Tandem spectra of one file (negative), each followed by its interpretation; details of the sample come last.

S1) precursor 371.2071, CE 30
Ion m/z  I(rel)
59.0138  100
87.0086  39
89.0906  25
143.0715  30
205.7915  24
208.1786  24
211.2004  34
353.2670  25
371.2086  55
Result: Composition C19H31O7-; not identified further. This scan alone may not settle the call. Confidence 0.91. The spectrum may be mixed. tR 647 s.
Peak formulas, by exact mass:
  59.0138: C2H3O2-
  87.0086: C3H3O3-
  143.0715: C7H11O3-
  371.2086: C19H31O7- (precursor)

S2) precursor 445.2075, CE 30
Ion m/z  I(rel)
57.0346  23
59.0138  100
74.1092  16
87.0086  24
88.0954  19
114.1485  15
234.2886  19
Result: Ion formula probably C21H33O10-. Confidence 0.62. The spectrum may be mixed. tR 650 s.
Peak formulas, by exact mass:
  57.0346: C3H5O-
  59.0138: C2H3O2-
  87.0086: C3H3O3-

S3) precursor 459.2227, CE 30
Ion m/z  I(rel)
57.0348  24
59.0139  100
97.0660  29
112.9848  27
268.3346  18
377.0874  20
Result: Ion formula probably C22H35O10-. Another ion of the same compound would help confirm this. Confidence 0.86. The spectrum may be mixed. tR 647 s.
Peak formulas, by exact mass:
  57.0348: C3H5O-
  59.0139: C2H3O2-
  97.0660: C6H9O-

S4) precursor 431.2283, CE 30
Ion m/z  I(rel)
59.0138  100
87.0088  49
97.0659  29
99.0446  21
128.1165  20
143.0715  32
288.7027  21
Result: Ion formula probably C21H35O9-. Confidence 0.85. tR 651 s.
Peak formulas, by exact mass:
  59.0138: C2H3O2-
  87.0088: C3H3O3-
  97.0659: C6H9O-
  99.0446: C5H7O2-
  143.0715: C7H11O3-

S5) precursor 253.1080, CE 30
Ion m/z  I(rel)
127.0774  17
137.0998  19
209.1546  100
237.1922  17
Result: Ion formula probably C13H17O5-. Another ion of the same compound would help confirm this. The spectrum may be mixed. tR 650 s.

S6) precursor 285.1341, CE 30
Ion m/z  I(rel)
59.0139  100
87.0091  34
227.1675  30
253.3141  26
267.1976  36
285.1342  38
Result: Ion formula probably C14H21O6-. Confidence 0.81. The spectrum may be mixed. tR 650 s.
Peak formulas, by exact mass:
  59.0139: C2H3O2-
  87.0091: C3H3O3-
  285.1342: C14H21O6- (precursor)

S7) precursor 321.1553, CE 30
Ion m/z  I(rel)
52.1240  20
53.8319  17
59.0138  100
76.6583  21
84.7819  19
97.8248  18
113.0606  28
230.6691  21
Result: Composition C14H25O8-; not identified further. This scan alone may not settle the call. Confidence 0.95. tR 650 s.
Peak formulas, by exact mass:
  59.0138: C2H3O2-
  113.0606: C6H9O2-

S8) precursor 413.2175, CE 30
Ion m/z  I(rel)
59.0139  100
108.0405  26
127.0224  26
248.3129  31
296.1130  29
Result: Ion formula probably C21H33O8-. Much of the strong signal is not assigned to this ion. The spectrum may be mixed. tR 651 s.

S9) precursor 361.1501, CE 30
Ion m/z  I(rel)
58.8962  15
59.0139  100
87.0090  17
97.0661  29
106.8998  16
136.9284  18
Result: Not annotated. The spectrum may be mixed. tR 649 s.

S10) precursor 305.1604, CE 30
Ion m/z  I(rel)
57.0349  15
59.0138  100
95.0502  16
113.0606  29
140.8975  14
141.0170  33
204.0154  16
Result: Ion formula probably C14H25O7-. This scan alone may not settle the call. Confidence 0.82. The spectrum may be mixed. tR 649 s.
Peak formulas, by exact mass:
  57.0349: C3H5O-
  59.0138: C2H3O2-
  95.0502: C6H7O-
  113.0606: C6H9O2-

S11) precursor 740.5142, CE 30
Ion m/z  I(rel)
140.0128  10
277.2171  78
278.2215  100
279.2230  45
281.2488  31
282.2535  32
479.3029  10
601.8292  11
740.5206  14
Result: Ion formula probably C41H73NO8P-. What was isolated is the M+2 isotope of that ion. tR 647 s.

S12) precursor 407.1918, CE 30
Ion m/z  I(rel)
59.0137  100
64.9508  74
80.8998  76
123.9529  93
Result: Ion formula probably C18H31O10-. Another ion of the same compound would help confirm this. Much of the strong signal is not assigned to this ion. tR 650 s.

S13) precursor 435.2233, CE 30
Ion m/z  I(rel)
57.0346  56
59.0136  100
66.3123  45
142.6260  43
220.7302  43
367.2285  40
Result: Composition C20H35O10-; not identified further. This scan alone may not settle the call. Much of the strong signal is not assigned to this ion. tR 647 s.

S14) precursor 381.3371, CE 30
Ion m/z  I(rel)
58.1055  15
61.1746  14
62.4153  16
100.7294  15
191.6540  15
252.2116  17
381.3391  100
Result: Composition C24H45O3-; not identified further. This scan alone may not settle the call. The spectrum may be mixed. tR 649 s.

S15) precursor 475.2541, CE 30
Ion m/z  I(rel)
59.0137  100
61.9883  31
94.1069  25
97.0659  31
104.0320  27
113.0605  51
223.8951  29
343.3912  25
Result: Ion formula probably C23H39O10-. This scan alone may not settle the call. Confidence 0.80. The spectrum may be mixed. tR 650 s.
Peak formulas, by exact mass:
  59.0137: C2H3O2-
  97.0659: C6H9O-
  113.0605: C6H9O2-

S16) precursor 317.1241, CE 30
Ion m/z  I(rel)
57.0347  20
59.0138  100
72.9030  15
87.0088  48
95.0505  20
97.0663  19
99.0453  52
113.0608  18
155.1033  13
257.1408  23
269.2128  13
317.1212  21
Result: Ion formula probably C14H21O8-. Confidence 0.57. The spectrum may be mixed. tR 652 s.
Peak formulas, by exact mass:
  57.0347: C3H5O-
  59.0138: C2H3O2-
  87.0088: C3H3O3-
  95.0505: C6H7O-
  97.0663: C6H9O-
  99.0453: C5H7O2-
  113.0608: C6H9O2-
  317.1212: C14H21O8- (precursor)

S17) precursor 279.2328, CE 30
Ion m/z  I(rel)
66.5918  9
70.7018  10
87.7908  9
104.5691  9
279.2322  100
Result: Ion formula probably C18H31O2-. This scan alone may not settle the call. tR 648 s.

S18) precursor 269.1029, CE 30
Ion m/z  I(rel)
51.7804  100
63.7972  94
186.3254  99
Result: Ion formula probably C13H17O6-. This scan alone may not settle the call. The spectrum may be mixed. tR 651 s.

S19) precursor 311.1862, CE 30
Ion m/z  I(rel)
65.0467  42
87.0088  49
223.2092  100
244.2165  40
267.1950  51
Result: Ion formula probably C17H27O5-. The spectrum may be mixed. tR 651 s.

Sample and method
Source: Caenorhabditis elegans
Acquired on: Thermo Orbitrap ID-X Tribrid
Sample metadata: medium: NGM plates with OP50, 51 mM NaCl; material: whole worms (day 1 adults); genotype: osm-8(dr170) mutant; time: day 1 adult; method: negative mode lipidomics, C18; sample source: C.Elegans tissue
Title: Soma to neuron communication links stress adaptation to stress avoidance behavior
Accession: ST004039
